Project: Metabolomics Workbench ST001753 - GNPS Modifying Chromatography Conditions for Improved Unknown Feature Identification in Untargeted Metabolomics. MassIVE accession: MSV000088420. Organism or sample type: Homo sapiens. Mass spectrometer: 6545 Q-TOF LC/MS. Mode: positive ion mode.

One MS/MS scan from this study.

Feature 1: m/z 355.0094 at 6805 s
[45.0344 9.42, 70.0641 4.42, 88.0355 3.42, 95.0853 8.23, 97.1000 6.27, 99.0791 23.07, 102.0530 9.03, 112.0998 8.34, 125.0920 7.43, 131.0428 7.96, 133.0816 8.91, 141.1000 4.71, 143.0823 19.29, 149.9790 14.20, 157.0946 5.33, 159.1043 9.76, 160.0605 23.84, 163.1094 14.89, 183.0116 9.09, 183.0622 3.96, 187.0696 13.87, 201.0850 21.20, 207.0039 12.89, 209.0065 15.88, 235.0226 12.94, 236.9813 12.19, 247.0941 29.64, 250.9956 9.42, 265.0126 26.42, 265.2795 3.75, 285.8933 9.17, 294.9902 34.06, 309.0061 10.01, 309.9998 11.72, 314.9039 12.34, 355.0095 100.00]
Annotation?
Neutral losses: CH2O2 to 309.0061, C2H4O2 to 294.9902. By mass alone: 97.1000 C7H13+, 70.0641 C4H8N+, 45.0344 C2H5O+. No confident formula. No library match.
